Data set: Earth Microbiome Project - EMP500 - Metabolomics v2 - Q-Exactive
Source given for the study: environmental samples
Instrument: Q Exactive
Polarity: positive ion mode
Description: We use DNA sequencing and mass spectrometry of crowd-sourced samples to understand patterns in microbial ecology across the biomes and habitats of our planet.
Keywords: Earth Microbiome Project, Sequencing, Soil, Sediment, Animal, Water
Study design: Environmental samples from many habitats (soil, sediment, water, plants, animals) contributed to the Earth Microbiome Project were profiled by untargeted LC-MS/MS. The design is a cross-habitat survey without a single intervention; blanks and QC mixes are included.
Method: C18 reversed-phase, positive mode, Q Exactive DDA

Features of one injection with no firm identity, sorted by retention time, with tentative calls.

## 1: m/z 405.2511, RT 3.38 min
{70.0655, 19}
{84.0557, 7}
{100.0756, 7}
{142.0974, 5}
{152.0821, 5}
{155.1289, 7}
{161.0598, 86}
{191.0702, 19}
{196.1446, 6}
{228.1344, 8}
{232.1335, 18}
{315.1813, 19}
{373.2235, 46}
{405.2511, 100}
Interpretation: Tentative formulas, best first: C21H33N4O4+ (score 0.38, explains 100%). Fragments with one fitting formula: 155.1289 C7H15N4+, 152.0821 C7H10N3O+, 142.0974 C6H12N3O+, 100.0756 C5H10NO+, 84.0557 C3H6N3+, 70.0655 C4H8N+.

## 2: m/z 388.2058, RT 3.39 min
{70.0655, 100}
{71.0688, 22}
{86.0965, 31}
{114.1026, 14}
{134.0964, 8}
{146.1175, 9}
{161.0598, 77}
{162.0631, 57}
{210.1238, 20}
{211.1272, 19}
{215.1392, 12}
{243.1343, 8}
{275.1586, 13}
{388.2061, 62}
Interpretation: Fragments with one fitting formula: 146.1175 C7H16NO2+, 134.0964 C9H12N+, 114.1026 C5H12N3+, 86.0965 C5H12N+, 70.0655 C4H8N+.

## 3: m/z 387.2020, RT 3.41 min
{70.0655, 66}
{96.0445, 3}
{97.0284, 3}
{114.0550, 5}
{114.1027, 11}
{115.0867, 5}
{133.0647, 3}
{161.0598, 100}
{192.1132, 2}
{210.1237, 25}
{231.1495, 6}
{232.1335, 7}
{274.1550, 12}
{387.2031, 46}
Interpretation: Tentative formulas, best first: C20H27N4O4+ (score 0.51, explains 98%). Top candidate: [M+H]+ of C20H26N4O4. Under C20H27N4O4+: fragments: 274.1550 C15H20N3O2+, 232.1335 C14H18NO2+, 231.1495 C14H19N2O+, 210.1237 C10H16N3O2+, 161.0598 C10H9O2+, 115.0867 C5H11N2O+, 114.1027 C5H12N3+, 114.0550 C5H8NO2+, 70.0655 C4H8N+.

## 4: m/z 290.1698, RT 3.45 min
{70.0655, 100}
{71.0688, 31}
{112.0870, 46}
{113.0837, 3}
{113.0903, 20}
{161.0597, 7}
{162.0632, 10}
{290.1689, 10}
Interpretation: Fragments with one fitting formula: 112.0870 C5H10N3+, 70.0655 C4H8N+.

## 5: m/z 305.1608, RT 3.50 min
{69.0702, 30} (C5H9+)
{70.0654, 50} (C4H8N+)
{81.0701, 64} (C6H9+)
{93.0699, 30} (C7H9+)
{95.0855, 100} (C7H11+)
{107.0855, 57} (C8H11+)
{109.1012, 79} (C8H13+)
{121.1011, 69}
{123.1168, 52}
{135.1167, 52}
{137.1324, 29} (C10H17+)
{149.1325, 57} (C11H17+)
{163.1481, 34} (C12H19+)
{245.2264, 45}
Interpretation: Ion formula probably C15H21N4O3+. This spectrum alone may not be enough to confirm it. Confidence 0.54.
Chance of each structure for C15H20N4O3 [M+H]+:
0.09 COc1cc(Cc2c(C)nc(N)nc2N)cc(OC)c1OC
0.03 COc1cc(Nc2cc(N(C)C)ncn2)cc(OC)c1OC
0.03 CNc1ncc(Cc2cc(OC)c(OC)c(OC)c2)c(N)n1
0.85 other

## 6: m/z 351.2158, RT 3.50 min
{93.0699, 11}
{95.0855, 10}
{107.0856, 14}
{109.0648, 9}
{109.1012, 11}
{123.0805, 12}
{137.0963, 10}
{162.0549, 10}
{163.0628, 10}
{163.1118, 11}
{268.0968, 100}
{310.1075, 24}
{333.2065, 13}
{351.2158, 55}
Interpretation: Ion formula probably C20H31O5+. A better scan would help confirm this.

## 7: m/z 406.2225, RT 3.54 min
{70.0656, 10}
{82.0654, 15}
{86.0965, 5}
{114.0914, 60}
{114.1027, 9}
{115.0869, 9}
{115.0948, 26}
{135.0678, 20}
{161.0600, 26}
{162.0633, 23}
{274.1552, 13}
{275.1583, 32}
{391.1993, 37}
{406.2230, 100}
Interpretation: Fragments with one fitting formula: 115.0869 C5H11N2O+, 114.1027 C5H12N3+, 114.0914 C6H12NO+, 86.0965 C5H12N+, 82.0654 C5H8N+, 70.0656 C4H8N+.

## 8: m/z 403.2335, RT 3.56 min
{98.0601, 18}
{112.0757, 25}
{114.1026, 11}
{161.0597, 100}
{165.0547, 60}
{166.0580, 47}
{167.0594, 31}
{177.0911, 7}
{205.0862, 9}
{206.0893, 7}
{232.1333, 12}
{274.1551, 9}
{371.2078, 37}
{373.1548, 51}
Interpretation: Precursor loses CH4O to 371.2078. Fragments with one fitting formula: 114.1026 C5H12N3+, 112.0757 C6H10NO+, 98.0601 C5H8NO+.

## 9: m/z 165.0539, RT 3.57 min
{79.0544, 13} (C6H7+ (C3H2O3 lost))
{81.0700, 6} (C6H9+ (C3O3 lost))
{94.0414, 5} (C6H6O+•)
{95.0491, 12} (C6H7O+ (C3H2O2 lost))
{95.0855, 6}
{109.0648, 9} (C7H9O+ (C2O2 lost))
{109.1012, 5}
{119.0855, 11}
{122.0362, 8} (C7H6O2+•)
{123.0803, 7}
{137.0960, 11}
{147.0804, 8}
{155.0702, 18}
{165.0546, 100} (C9H9O3+ (precursor))
Interpretation: The ion is C9H9O3+. Confidence 0.91.

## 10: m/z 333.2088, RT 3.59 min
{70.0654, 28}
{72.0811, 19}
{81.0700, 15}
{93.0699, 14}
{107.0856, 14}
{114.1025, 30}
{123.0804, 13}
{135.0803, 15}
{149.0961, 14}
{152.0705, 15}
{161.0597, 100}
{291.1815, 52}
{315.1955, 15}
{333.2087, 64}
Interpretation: Fragments with one fitting formula: 123.0804 C8H11O+, 114.1025 C5H12N3+, 107.0856 C8H11+, 93.0699 C7H9+, 81.0700 C6H9+, 72.0811 C4H10N+, 70.0654 C4H8N+.

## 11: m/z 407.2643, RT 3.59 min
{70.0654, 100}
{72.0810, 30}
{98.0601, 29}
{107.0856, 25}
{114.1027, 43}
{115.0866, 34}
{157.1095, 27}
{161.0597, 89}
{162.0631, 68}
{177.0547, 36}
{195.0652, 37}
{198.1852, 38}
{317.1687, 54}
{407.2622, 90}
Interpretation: Fragments with one fitting formula: 115.0866 C5H11N2O+, 114.1027 C5H12N3+, 107.0856 C8H11+, 98.0601 C5H8NO+, 72.0810 C4H10N+, 70.0654 C4H8N+.

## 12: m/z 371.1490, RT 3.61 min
{98.0601, 8}
{114.1026, 8}
{115.0866, 2}
{133.0647, 3}
{161.0597, 100} (C10H9O2+)
{165.0546, 19} (C9H9O3+)
{194.1287, 9}
{195.1127, 3}
{205.0859, 3}
{211.1553, 3}
{231.1493, 3}
{232.1333, 17}
{274.1551, 4}
{371.1516, 4} (C21H23O6+ (precursor))
Interpretation: Ion formula probably C21H23O6+. This ion alone may not settle the call. Confidence 0.89.

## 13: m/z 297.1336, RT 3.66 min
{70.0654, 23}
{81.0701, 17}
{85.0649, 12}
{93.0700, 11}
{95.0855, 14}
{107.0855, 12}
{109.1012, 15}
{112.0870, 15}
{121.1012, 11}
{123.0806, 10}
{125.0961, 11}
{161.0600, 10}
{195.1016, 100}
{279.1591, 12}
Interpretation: Fragments with one fitting formula: 125.0961 C8H13O+, 123.0806 C8H11O+, 112.0870 C5H10N3+, 109.1012 C8H13+, 107.0855 C8H11+, 95.0855 C7H11+, 93.0700 C7H9+, 85.0649 C5H9O+, 81.0701 C6H9+, 70.0654 C4H8N+.

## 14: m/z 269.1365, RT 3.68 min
{81.0700, 12} (C6H9+)
{95.0856, 10} (C7H11+)
{109.1012, 10} (C8H13+)
{119.0856, 14} (C9H11+)
{121.1012, 13}
{123.0804, 28} (C8H11O+)
{127.1117, 20} (C8H15O+)
{137.0961, 15} (C9H13O+)
{145.1011, 11} (C11H13+)
{155.1066, 10} (C9H15O2+)
{165.0911, 15} (C10H13O2+)
{183.1016, 74} (C10H15O3+ (C2H7NaO2 lost))
{233.1536, 29}
{269.1356, 100} (C12H22NaO5+ (precursor))
Interpretation: Ion formula probably C12H22NaO5+. This ion alone may not settle the call. Confidence 0.54.

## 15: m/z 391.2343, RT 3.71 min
{70.0655, 18} (C4H8N+)
{74.0715, 5}
{95.0854, 4}
{100.0869, 47} (C4H10N3+)
{101.0947, 16}
{114.1027, 10} (C5H12N3+)
{123.0803, 5} (C8H11O+)
{133.0847, 5}
{137.0962, 5} (C9H13O+)
{161.0598, 100} (C10H9O2+)
{232.1329, 8} (C14H18NO2+)
{249.1602, 6} (C14H21N2O2+)
{304.1894, 4}
{391.2377, 50} (C20H31N4O4+ (precursor))
Interpretation: Ion formula probably C20H31N4O4+. This ion alone may not settle the call. Confidence 0.76.

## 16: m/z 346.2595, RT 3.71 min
{60.0449, 73} (C2H6NO+)
{95.0856, 12} (C7H11+)
{130.1227, 100} (C7H16NO+)
{154.1228, 7} (C9H16NO+)
{161.0597, 14} (C10H9O2+)
{166.1227, 10} (C10H16NO+)
{184.1333, 34} (C10H18NO2+)
{202.1438, 19} (C10H20NO3+)
{251.2005, 7} (C16H27O2+ (C2H9NO3 lost))
{292.2274, 8} (C18H30NO2+ (3 H2O lost))
{293.2109, 8} (C18H29O3+ (2 H2O + NH3 lost))
{310.2379, 11} (C18H32NO3+ (2 H2O lost))
{328.2487, 36} (C18H34NO4+ (H2O lost))
{346.2621, 11} (C18H36NO5+ (precursor))
Interpretation: C18H36NO5+; most likely C18H35NO5 as [M+H]+. No structure assigned. A better scan would help confirm this. Confidence 0.79.

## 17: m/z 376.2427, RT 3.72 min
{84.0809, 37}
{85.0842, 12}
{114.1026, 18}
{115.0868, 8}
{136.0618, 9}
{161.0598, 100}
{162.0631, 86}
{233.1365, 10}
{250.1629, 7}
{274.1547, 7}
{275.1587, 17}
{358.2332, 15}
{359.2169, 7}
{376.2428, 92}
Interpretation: C20H31N4O3+; most likely C20H30N4O3 as [M+H]+. No structure assigned. The selected precursor is its M+1 isotope peak. Confidence 0.84.

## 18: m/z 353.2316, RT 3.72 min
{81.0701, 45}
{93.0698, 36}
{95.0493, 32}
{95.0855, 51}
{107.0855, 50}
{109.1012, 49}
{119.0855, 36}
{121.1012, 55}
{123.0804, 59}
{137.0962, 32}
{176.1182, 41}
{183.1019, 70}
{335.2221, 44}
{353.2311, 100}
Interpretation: Precursor loses H2O to 335.2221. Fragments with one fitting formula: 137.0962 C9H13O+, 123.0804 C8H11O+, 119.0855 C9H11+, 109.1012 C8H13+, 107.0855 C8H11+, 95.0855 C7H11+, 95.0493 C6H7O+, 93.0698 C7H9+, 81.0701 C6H9+.

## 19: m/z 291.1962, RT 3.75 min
{81.0701, 7} (C6H9+)
{95.0856, 7} (C7H11+)
{99.0441, 8} (C5H7O2+)
{107.0856, 7} (C8H11+)
{109.1012, 8} (C8H13+)
{114.1026, 16}
{115.0866, 6}
{119.0856, 7} (C9H11+)
{133.1012, 7}
{135.0804, 8} (C9H11O+)
{147.1168, 12}
{161.0598, 100} (C10H9O2+)
{273.1846, 8} (C18H25O2+ (H2O lost))
{274.1551, 11}
Interpretation: Likely Octinoxate, CCCCC(CC)COC(=O)C=Cc1ccc(OC)cc1 or a close isomer (C18H26O3, [M+H]+). Confidence 0.74.
Chance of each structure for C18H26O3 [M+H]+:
0.28 Octinoxate, CCCCC(CC)COC(=O)C=Cc1ccc(OC)cc1
0.15 octyl 3-(4-methoxyphenyl)prop-2-enoate, CCCCCCCCOC(=O)C=Cc1ccc(OC)cc1
0.04 octan-2-yl (E)-3-(4-methoxyphenyl)prop-2-enoate, CCCCCCC(C)OC(=O)C=Cc1ccc(OC)cc1
0.53 other

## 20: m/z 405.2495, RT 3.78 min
{70.0655, 9} (C4H8N+)
{72.0811, 10} (C4H10N+)
{95.0856, 11} (C7H11+)
{100.0757, 76} (C5H10NO+)
{107.0855, 11} (C8H11+)
{109.1015, 9} (C8H13+)
{114.1028, 14} (C5H12N3+)
{123.0804, 10} (C8H11O+)
{135.0804, 9} (C9H11O+)
{145.1009, 9} (C11H13+)
{149.0958, 9} (C10H13O+)
{161.0598, 100} (C10H9O2+)
{274.1553, 14} (C15H20N3O2+)
{373.2236, 43} (C20H29N4O3+ (CH4O lost))
Interpretation: Ion formula probably C21H33N4O4+. This ion alone may not settle the call. Confidence 0.54.

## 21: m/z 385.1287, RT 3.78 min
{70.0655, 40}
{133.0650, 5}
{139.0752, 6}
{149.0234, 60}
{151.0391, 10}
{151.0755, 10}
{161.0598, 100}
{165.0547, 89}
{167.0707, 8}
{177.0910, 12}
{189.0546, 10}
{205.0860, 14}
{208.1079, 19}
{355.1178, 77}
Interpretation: Precursor loses CH2O to 355.1178. Fragments with one fitting formula: 167.0707 C9H11O3+, 151.0755 C9H11O2+, 70.0655 C4H8N+.

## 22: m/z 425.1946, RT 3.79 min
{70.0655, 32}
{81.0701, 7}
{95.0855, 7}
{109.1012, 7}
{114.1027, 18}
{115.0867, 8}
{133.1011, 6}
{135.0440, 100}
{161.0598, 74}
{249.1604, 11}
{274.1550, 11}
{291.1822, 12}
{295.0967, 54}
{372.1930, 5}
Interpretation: Fragments with one fitting formula: 115.0867 C5H11N2O+, 114.1027 C5H12N3+, 109.1012 C8H13+, 95.0855 C7H11+, 81.0701 C6H9+, 70.0655 C4H8N+.

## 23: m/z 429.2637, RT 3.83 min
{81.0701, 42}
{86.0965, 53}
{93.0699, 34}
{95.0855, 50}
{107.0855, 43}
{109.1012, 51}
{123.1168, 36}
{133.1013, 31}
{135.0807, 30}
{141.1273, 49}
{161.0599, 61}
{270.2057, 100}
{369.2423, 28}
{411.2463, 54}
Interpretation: Precursor loses C2H4O2 to 369.2423. Fragments with one fitting formula: 141.1273 C9H17O+, 135.0807 C9H11O+, 109.1012 C8H13+, 107.0855 C8H11+, 95.0855 C7H11+, 93.0699 C7H9+, 86.0965 C5H12N+, 81.0701 C6H9+.

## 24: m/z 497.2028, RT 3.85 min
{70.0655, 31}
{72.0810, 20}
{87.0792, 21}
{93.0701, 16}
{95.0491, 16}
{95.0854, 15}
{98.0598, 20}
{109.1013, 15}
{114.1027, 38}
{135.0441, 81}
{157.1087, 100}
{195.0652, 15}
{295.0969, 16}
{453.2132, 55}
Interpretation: Tentative formulas, best first: C25H29N4O7+ (score 0.20, explains 100%). Precursor loses CO2 to 453.2132. Fragments with one fitting formula: 157.1087 C6H13N4O+, 114.1027 C5H12N3+, 109.1013 C8H13+, 98.0598 C5H8NO+, 95.0854 C7H11+, 95.0491 C6H7O+, 93.0701 C7H9+, 72.0810 C4H10N+, 70.0655 C4H8N+.

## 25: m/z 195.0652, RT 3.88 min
{79.0544, 13} (C6H7+)
{81.0337, 7} (C5H5O+)
{81.0701, 10} (C6H9+)
{93.0700, 4} (C7H9+)
{95.0492, 5} (C6H7O+)
{96.0570, 4}
{109.0648, 9} (C7H9O+ (C3H2O3 lost))
{122.0362, 6} (C7H6O2+•)
{124.0519, 11} (C7H8O2+•)
{135.1168, 10}
{139.0753, 19} (C8H11O2+ (C2O2 lost))
{152.0468, 22} (C8H8O3+•)
{185.0809, 8}
{195.0652, 100} (C10H11O4+ (precursor))
Interpretation: Likely 3,4,5-Trimethoxybenzoic acid, COc1cc(C(=O)O)cc(OC)c1OC or a close isomer (C10H12O5, [M+H-H2O]+). Confidence 0.89.
Chance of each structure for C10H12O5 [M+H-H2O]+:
0.23 3,4,5-Trimethoxybenzoic acid, COc1cc(C(=O)O)cc(OC)c1OC
0.77 other

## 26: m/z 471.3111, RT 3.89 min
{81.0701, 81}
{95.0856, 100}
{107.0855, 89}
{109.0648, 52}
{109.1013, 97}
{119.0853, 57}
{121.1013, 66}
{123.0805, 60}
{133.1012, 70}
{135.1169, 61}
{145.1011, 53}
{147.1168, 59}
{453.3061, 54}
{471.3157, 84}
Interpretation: Fragments with one fitting formula: 145.1011 C11H13+, 123.0805 C8H11O+, 119.0853 C9H11+, 109.1013 C8H13+, 109.0648 C7H9O+, 107.0855 C8H11+, 95.0856 C7H11+, 81.0701 C6H9+.

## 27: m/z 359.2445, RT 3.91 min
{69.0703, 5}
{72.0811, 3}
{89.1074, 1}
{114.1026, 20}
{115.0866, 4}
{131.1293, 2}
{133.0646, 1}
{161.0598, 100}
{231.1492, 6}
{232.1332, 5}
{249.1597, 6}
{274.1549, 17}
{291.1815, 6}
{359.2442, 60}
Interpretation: Tentative formulas, best first: C20H31N4O2+ (score 0.83, explains 100%). Top candidate: [M+H]+ of C20H30N4O2. Under C20H31N4O2+: fragments: 291.1815 C15H23N4O2+, 274.1549 C15H20N3O2+, 249.1597 C14H21N2O2+, 232.1332 C14H18NO2+, 231.1492 C14H19N2O+, 161.0598 C10H9O2+, 115.0866 C5H11N2O+, 114.1026 C5H12N3+, 69.0703 C5H9+.

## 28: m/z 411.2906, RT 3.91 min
{81.0701, 8} (C6H9+)
{93.0700, 8} (C7H9+)
{95.0856, 10} (C7H11+)
{107.0856, 8} (C8H11+)
{109.1013, 16} (C8H13+)
{119.0857, 7} (C9H11+)
{121.1011, 8}
{161.0598, 100} (C10H9O2+)
{275.1391, 8}
{349.2350, 14}
{375.2371, 15}
{393.2267, 10}
{393.2790, 14} (C27H37O2+ (H2O lost))
{411.2872, 23} (C27H39O3+ (precursor))
Interpretation: Ion formula probably C27H39O3+. A better scan would help confirm this. Confidence 0.86.

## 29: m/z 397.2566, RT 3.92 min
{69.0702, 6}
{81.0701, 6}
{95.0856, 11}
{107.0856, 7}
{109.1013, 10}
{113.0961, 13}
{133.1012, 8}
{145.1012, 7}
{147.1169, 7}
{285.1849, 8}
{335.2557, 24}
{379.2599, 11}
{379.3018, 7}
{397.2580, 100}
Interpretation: Fragments with one fitting formula: 145.1012 C11H13+, 113.0961 C7H13O+, 109.1013 C8H13+, 107.0856 C8H11+, 95.0856 C7H11+, 81.0701 C6H9+, 69.0702 C5H9+.
